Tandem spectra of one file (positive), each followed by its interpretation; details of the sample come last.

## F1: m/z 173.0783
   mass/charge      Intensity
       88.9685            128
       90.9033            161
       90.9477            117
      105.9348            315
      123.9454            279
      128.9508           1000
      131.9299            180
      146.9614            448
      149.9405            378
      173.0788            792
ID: Best ion formula, uncertain: C6H14NaO4+. A better scan would help confirm this. Some main peaks are unassigned, so the spectrum may be mixed. RT 58 s.

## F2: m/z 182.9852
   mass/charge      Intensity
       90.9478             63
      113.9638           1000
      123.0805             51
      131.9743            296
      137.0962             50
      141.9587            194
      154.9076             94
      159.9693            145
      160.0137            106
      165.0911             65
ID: Reads as iron adduct ion (FeC5H7N2O2+). RT 51 s.

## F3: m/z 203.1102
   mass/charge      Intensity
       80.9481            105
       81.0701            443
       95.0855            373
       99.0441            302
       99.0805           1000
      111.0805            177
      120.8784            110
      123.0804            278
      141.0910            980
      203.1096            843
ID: Best ion formula, uncertain: C10H19O2S+. RT 46 s.
Assigned peaks: 81.0701 C6H9+; 95.0855 C7H11+; 99.0441 C5H7O2+; 99.0805 C6H11O+; 111.0805 C7H11O+; 141.0910 C8H13O2+; 203.1096 precursor

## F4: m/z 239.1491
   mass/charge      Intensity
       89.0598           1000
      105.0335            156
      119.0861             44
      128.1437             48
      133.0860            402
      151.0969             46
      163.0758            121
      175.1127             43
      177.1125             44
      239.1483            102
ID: Tentatively pentaethylene glycol, OCCOCCOCCOCCOCCO (C10H22O6, [M+H]+). Likely class: Organooxygen compounds. RT 48 s.
Candidates for C10H22O6 [M+H]+, with the chance of each: pentaethylene glycol, OCCOCCOCCOCCOCCO: 0.62; none of these: 0.38
Assigned peaks: 89.0598 C4H9O2+; 105.0335 C7H5O+; 119.0861 C9H11+; 151.0969 C6H15O4+; 177.1125 C8H17O4+; 239.1483 precursor

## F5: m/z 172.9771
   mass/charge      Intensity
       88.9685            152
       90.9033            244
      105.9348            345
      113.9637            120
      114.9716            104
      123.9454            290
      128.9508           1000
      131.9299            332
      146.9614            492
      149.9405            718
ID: Likely inorganic or metal-containing ion. RT 49 s.

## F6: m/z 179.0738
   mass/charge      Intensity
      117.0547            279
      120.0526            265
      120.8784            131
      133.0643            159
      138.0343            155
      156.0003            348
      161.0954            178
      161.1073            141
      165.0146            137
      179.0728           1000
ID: Ion formula C7H15O3S+; adduct and structure open. A better scan would help confirm this. RT 46 s.

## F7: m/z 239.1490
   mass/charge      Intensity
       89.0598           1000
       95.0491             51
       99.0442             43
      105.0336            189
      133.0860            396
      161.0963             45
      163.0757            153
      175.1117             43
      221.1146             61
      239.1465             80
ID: [M+H]+ of C10H22O6; probably pentaethylene glycol, OCCOCCOCCOCCOCCO or a near isomer. A better scan would help confirm this. RT 55 s.
Candidates for C10H22O6 [M+H]+, with the chance of each: pentaethylene glycol, OCCOCCOCCOCCOCCO: 0.43; none of these: 0.57
Assigned peaks: 89.0598 C4H9O2+; 95.0491 C6H7O+; 99.0442 C5H7O2+; 105.0336 C7H5O+; 239.1465 precursor

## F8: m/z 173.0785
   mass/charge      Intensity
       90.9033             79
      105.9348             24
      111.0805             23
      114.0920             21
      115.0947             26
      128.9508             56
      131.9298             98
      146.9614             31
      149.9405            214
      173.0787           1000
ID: Likely inorganic or metal-containing ion. A better scan would help confirm this. RT 41 s.

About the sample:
Source given for the study: environmental samples
Acquired on: Q Exactive
Study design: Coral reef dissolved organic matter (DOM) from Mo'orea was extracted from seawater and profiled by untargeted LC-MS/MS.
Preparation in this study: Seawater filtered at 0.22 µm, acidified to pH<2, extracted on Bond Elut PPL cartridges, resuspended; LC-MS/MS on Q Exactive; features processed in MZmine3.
Method: Q Exactive LC-MS/MS, PPL extract
Material: seawater DOM (PPL extract)
Setting: coral reef, Mo'orea
Dataset: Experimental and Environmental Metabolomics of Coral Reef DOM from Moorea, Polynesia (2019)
